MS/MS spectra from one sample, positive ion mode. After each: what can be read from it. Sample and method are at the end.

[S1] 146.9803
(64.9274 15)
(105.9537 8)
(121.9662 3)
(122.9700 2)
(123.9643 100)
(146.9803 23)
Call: Likely magnesium adduct ion: MgC2H4N2O2Cl+. Retention 507 s.

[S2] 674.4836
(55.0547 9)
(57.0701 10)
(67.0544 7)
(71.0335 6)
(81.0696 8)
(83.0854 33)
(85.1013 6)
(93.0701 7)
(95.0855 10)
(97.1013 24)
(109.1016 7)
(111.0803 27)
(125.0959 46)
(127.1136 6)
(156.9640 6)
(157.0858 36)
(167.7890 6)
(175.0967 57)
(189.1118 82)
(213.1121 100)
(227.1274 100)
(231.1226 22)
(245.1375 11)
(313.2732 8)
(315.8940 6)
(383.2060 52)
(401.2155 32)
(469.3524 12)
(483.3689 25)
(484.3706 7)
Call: Tentative composition C36H68NO10+. Retention 547 s.
Peaks:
- 55.0547 C4H7+
- 57.0701 C4H9+
- 67.0544 C5H7+
- 81.0696 C6H9+
- 83.0854 C6H11+
- 85.1013 C6H13+
- 93.0701 C7H9+
- 95.0855 C7H11+
- 97.1013 C7H13+
- 109.1016 C8H13+
- 111.0803 C7H11O+
- 125.0959 C8H13O+
- 157.0858 C8H13O3+
- 175.0967 C8H15O4+
- 189.1118 C9H17O4+
- 213.1121 C11H17O4+
- 227.1274 C12H19O4+
- 231.1226 C11H19O5+
- 245.1375 C12H21O5+
- 313.2732 C19H37O3+
- 401.2155 C20H33O8+
- 469.3524 C27H49O6+
- 483.3689 C28H51O6+ (loss of C8H17NO4)

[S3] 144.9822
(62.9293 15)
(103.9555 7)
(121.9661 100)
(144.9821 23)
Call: Reads as inorganic or metal-containing ion. Retention 558 s.

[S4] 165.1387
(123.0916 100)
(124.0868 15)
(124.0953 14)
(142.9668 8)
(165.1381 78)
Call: Tentative composition C10H17N2+. Retention 517 s.
Peaks:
- 123.0916 C7H11N2+ (loss of C3H6)
- 165.1381 precursor

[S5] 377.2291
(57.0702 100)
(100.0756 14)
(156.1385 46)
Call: Small ions: 156.1385 C9H18NO+, 100.0756 C5H10NO+, 57.0702 C4H9+. Retention 522 s.

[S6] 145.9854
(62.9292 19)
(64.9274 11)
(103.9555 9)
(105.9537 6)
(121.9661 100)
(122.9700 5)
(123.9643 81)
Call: Reads as inorganic or metal-containing ion. Retention 502 s.

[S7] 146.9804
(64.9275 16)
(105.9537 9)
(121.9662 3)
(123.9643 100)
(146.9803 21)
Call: Likely magnesium adduct ion: MgC2H4N2O2Cl+. Retention 530 s.

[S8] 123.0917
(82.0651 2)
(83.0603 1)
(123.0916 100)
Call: Ion formula C7H11N2+; adduct and structure open. A better scan would help confirm this. Retention 508 s.
Peaks:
- 82.0651 C5H8N+ (loss of C2H3N)
- 83.0603 C4H7N2+ (loss of C3H4)
- 123.0916 precursor

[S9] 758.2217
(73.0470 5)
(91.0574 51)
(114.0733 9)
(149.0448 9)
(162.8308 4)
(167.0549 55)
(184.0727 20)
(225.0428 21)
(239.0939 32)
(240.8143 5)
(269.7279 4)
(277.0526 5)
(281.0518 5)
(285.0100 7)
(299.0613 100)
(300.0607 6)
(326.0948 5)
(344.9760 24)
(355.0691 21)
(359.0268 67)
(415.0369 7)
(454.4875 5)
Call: Reads as siloxane background ion. Retention 540 s.

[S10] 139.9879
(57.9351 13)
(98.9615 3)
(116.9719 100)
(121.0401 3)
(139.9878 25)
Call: Reads as inorganic or metal-containing ion. A better scan would help confirm this. Retention 506 s.

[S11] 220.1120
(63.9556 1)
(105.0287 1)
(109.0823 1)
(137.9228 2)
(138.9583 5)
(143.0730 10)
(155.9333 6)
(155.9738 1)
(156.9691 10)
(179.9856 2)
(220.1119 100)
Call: Tentative composition C16H14N+. This spectrum alone may not be enough to confirm it. Retention 503 s.

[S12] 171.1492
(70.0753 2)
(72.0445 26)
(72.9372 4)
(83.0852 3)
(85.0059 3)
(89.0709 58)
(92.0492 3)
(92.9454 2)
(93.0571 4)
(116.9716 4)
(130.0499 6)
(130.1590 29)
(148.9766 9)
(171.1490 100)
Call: Tentatively 3-Cyclohexyl-1,1-dimethylurea, CN(C)C(=O)NC1CCCCC1 (C9H18N2O, [M+H]+). Retention 504 s.
Peaks:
- 72.0445 C3H6NO+ (loss of C6H13N)
- 83.0852 C6H11+ (loss of C3H8N2O)
- 89.0709 C3H9N2O+ (loss of C6H10)
- 92.0492 C6H6N+ (loss of C3H13NO)
- 171.1490 precursor
Possible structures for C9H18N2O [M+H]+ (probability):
- 3-Cyclohexyl-1,1-dimethylurea, CN(C)C(=O)NC1CCCCC1, p=0.52
- something else, p=0.48

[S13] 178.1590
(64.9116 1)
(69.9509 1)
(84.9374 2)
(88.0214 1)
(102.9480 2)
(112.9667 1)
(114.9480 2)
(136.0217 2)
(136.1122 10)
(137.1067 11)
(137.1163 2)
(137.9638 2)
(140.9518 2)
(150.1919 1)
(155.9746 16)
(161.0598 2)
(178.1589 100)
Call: Neutral losses: C3H6 to 136.1122. Small ions: 136.1122 C9H14N+. Retention 503 s.

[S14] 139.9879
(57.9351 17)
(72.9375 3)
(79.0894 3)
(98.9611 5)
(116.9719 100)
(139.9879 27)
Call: Reads as inorganic or metal-containing ion. Retention 551 s.

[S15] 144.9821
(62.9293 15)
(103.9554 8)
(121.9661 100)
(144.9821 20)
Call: Reads as inorganic or metal-containing ion. Retention 507 s.

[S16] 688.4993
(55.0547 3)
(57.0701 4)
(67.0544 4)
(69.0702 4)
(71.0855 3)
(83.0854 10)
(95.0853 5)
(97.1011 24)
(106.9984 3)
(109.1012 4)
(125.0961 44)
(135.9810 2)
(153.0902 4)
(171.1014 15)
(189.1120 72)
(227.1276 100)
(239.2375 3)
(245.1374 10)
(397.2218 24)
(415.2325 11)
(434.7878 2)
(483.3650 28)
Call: Tentative composition C37H70NO10+. Retention 553 s.
Peaks:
- 83.0854 C6H11+
- 95.0853 C7H11+
- 97.1011 C7H13+
- 109.1012 C8H13+
- 125.0961 C8H13O+
- 171.1014 C9H15O3+
- 189.1120 C9H17O4+
- 227.1276 C12H19O4+
- 245.1374 C12H21O5+
- 415.2325 C21H35O8+

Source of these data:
Study organism: Mammalia
Acquired on: Q Exactive
Preparation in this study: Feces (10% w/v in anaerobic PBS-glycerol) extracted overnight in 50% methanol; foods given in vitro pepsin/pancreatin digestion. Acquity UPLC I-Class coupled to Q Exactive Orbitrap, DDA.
Extract: 50% methanol
Material: in vitro digested food
Method: LC-MS/MS, Q Exactive, DDA
Project: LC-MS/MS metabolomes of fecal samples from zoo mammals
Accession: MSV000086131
